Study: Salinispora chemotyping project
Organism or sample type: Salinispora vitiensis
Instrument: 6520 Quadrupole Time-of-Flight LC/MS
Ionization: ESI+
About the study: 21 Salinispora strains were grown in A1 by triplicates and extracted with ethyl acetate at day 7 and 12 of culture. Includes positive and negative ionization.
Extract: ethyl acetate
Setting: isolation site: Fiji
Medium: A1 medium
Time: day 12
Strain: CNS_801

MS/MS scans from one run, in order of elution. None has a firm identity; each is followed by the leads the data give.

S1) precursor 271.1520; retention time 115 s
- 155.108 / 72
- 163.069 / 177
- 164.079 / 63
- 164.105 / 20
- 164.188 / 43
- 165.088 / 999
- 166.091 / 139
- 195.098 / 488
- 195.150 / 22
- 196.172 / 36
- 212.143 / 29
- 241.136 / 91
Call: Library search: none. No confident formula.

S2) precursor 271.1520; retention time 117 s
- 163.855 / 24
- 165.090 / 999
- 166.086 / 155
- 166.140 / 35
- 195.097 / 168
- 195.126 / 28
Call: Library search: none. No confident formula.

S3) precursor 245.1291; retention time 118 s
- 120.081 / 144 C8H10N+
- 131.051 / 40
- 154.074 / 196 C7H10N2O2+•
- 154.113 / 10
- 215.891 / 28
- 217.125 / 97
- 220.935 / 15
- 245.129 / 999 precursor
Call: [M+H]+ of C14H16N2O2; a weak lead is cyclo(L-Phe-D-Pro), O=C1NC(Cc2ccccc2)C(=O)N2CCCC12 or something close to it. Confidence 0.52.
Ranked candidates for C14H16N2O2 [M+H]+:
- 0.52 cyclo(L-Phe-D-Pro), O=C1NC(Cc2ccccc2)C(=O)N2CCCC12
- 0.48 not listed

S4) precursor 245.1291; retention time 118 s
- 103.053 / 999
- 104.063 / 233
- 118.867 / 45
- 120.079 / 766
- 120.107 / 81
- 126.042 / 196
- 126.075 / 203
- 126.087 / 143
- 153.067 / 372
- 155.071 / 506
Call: Composition C14H17N2O2+; not identified further. A better scan would help confirm this.

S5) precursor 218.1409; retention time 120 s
- 106.039 / 544 C5H4N3+
- 123.062 / 342
- 126.017 / 90
- 131.065 / 120
- 133.051 / 999 C6H5N4+ loss of C5H11N
- 133.074 / 110
- 133.106 / 39
Call: Ion C11H16N5+, likely [M+H]+ of C11H15N5; structure open. A better scan would help confirm this. Confidence 0.92.
Ranked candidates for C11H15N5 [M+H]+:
- 0.40 9-methyl-N-(3-methylbut-2-enyl)purin-6-amine, CC(C)=CCNc1ncnc2c1ncn2C
- 0.20 CC(C)=CCNc1ncnc2c1cnn2C
- 0.13 7-methyl-N-(3-methylbut-2-enyl)purin-6-amine, CC(C)=CCNc1ncnc2ncn(C)c12
- 0.27 not listed

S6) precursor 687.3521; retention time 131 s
- 109.988 / 141 C4NO3+
- 183.065 / 76
- 261.105 / 412
- 263.124 / 329
- 293.135 / 524
- 309.869 / 98
- 325.158 / 999
- 355.167 / 197
- 389.474 / 76
- 390.732 / 111
- 467.524 / 55
- 493.795 / 76
- 653.005 / 87
Call: Best ion formula, uncertain: C24H48N12NaO10+. This ion alone may not settle the call. Confidence 0.72.

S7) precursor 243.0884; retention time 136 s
- 103.054 / 49 C8H7+
- 104.058 / 83
- 114.899 / 37
- 116.048 / 999 C8H6N+
- 116.077 / 99
- 116.095 / 102
- 117.057 / 800 C8H7N+•
- 117.114 / 44
- 130.060 / 180
- 170.069 / 220
- 172.089 / 215
- 198.063 / 200
Call: [M+H]+ of C12H10N4O2; a weak lead is lumichrome, Cc1cc2nc3[nH]c(=O)[nH]c(=O)c3nc2cc1C or something close to it. Confidence 0.60.
Ranked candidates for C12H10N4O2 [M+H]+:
- 0.39 lumichrome, Cc1cc2nc3[nH]c(=O)[nH]c(=O)c3nc2cc1C
- 0.61 not listed

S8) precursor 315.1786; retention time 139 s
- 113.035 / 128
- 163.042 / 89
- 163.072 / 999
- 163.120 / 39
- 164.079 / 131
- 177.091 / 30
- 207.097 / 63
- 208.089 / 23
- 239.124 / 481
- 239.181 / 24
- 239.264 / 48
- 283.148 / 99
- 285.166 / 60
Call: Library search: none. No confident formula.

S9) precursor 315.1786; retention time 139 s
- 163.074 / 999
- 165.168 / 22
- 177.088 / 378 C6H13N2O4+
- 177.139 / 26
- 178.094 / 105
Call: Best ion formula, uncertain: C12H23N6O4+. This ion alone may not settle the call. Confidence 0.53.

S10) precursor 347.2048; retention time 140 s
- 163.051 / 29
- 163.073 / 613 C6H7N6+
- 164.070 / 46 C9H10NO2+
- 177.086 / 107 C6H13N2O4+
- 207.098 / 85 C7H15N2O5+
- 208.094 / 27
- 209.115 / 62
- 239.126 / 999 C11H17N3O3+•
- 239.190 / 32
- 240.127 / 60
- 283.152 / 20
- 285.173 / 29
- 315.182 / 199
Call: Tentatively COCNc1nc(N(COC)COC)nc(N(COC)COC)n1 (C13H26N6O5, [M+H]+). Class: Triazines. Confidence 0.68.
Ranked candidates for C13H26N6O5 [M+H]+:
- 0.68 COCNc1nc(N(COC)COC)nc(N(COC)COC)n1
- 0.32 not listed

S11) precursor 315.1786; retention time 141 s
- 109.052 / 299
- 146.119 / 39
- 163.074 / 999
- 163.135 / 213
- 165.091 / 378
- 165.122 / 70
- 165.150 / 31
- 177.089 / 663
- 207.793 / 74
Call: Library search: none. Ranked ion formulas (unconfirmed): C12H23N6O4+ (score 0.09, explains 89%). Small ions: 165.122 C6H17N2O3+.

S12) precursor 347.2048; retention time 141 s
- 163.017 / 23
- 163.073 / 348 C6H7N6+
- 177.088 / 47 C7H9N6+
- 207.099 / 42 C7H15N2O5+
- 209.117 / 45
- 239.125 / 999 C11H17N3O3+•
- 315.176 / 157 C12H23N6O4+ loss of CH4O
Call: Tentatively COCNc1nc(N(COC)COC)nc(N(COC)COC)n1 (C13H26N6O5, [M+H]+). Class: Triazines. Confidence 0.67.
Ranked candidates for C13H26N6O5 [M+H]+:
- 0.67 COCNc1nc(N(COC)COC)nc(N(COC)COC)n1
- 0.33 not listed

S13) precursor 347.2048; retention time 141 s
- 163.073 / 999 C6H7N6+
- 163.126 / 31
- 164.076 / 51
- 177.089 / 161 C7H9N6+
- 193.081 / 30
- 207.099 / 62
- 209.115 / 77
- 239.127 / 103 C11H17N3O3+•
- 240.120 / 45
Call: Tentatively COCNc1nc(N(COC)COC)nc(N(COC)COC)n1 (C13H26N6O5, [M+H]+). Class: Triazines. Confidence 0.68.
Ranked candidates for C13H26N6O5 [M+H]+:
- 0.68 COCNc1nc(N(COC)COC)nc(N(COC)COC)n1
- 0.32 not listed

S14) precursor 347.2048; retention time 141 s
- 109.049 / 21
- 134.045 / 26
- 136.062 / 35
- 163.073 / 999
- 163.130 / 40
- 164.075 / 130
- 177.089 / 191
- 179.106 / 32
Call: Tentatively COCNc1nc(N(COC)COC)nc(N(COC)COC)n1 (C13H26N6O5, [M+H]+). A better scan would help confirm this. Confidence 0.64.
Ranked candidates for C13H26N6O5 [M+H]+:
- 0.64 COCNc1nc(N(COC)COC)nc(N(COC)COC)n1
- 0.36 not listed

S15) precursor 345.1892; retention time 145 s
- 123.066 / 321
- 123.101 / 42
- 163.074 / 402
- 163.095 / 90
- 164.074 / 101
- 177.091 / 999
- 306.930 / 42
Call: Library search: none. Ranked ion formulas (unconfirmed): C17H29O7+ (score 0.13, explains 77%).
